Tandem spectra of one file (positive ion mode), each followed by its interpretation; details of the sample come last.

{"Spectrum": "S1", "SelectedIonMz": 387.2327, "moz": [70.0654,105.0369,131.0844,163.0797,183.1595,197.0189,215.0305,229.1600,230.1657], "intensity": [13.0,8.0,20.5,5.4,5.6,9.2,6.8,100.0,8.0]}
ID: Small ions: 70.0654 C4H8N+. Ranked ion formulas (unconfirmed): C19H35N2O4S+ (85% of fragment height). Observed at 1.8 min.

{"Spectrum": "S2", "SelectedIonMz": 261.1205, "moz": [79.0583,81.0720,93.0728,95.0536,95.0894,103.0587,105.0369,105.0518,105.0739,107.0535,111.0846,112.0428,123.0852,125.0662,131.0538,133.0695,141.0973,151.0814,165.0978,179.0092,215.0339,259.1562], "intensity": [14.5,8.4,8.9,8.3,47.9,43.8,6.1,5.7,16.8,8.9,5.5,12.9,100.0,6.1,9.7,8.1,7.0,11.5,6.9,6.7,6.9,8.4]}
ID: Ion formula probably C14H17N2O3+. This spectrum alone may not be enough to confirm it. Much of the strong signal is not assigned to this ion. Observed at 2.7 min.

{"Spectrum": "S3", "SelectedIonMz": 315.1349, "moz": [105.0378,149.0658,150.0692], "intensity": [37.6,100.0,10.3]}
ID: Ion formula probably C16H24ClO4+. This ion alone may not settle the call. Much of the strong signal is not assigned to this ion. Observed at 2.7 min.

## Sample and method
Organism: Homo sapiens
Instrument: maXis
Preparation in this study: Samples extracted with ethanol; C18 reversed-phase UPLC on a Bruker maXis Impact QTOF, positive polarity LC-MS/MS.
Clinical group: healthy late preterm infant
Material: oral cavity swab
Method: C18 RP-UPLC maXis Impact positive mode
